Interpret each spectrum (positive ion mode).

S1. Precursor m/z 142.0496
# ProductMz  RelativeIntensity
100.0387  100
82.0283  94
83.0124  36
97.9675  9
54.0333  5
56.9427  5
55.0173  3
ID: C6H8NO3+; most likely C6H7NO3 as [M+H]+. No structure assigned. Observed at 2.2 min.
Structure candidates for C6H7NO3 [M+H]+, most likely first: 1-acetyl-2-hydroxy-2H-pyrrol-5-one, CC(=O)N1C(=O)C=CC1O, p=0.06; 2-Furanone, CC(=O)NC1C=CC(=O)O1, p=0.04; something else, p=0.90
Annotated peaks: 54.0333 = C3H4N+ (C3H4O3 lost); 82.0283 = C4H4NO+ (C2H4O2 lost); 83.0124 = C4H3O2+ (C2H5NO lost); 100.0387 = C4H6NO2+ (C2H2O lost)

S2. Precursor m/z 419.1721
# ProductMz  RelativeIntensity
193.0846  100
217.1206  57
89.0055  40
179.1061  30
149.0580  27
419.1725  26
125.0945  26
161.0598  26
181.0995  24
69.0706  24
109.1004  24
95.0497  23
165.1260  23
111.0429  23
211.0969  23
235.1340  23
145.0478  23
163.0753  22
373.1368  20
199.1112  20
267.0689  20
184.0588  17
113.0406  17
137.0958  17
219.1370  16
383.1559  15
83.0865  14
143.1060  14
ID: Low-mass fragments fit 109.1004 C8H13+, 95.0497 C6H7O+, 69.0706 C5H9+. Observed at 4.3 min.

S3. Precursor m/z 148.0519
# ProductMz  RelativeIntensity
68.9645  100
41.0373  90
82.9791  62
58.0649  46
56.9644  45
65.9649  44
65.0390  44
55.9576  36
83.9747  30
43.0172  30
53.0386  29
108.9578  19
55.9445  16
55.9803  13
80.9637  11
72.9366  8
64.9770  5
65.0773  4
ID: Low-mass fragments fit 65.0390 C5H5+, 58.0649 C3H8N+, 53.0386 C4H5+, 43.0172 C2H3O+. Observed at 4.4 min.

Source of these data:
Sample origin: Aspergillus section Flavi
Acquired on: Agilent Quadrupole Time-of-Flight LC/MS
Study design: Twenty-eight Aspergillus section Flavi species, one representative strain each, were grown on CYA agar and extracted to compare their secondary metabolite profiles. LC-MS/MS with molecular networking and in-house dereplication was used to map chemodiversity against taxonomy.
Run details: material: agar culture plugs; time: 7 days; medium: Czapek yeast agar (CYA); extract: isopropanol:ethyl acetate (1:3) with 1% formic acid
Data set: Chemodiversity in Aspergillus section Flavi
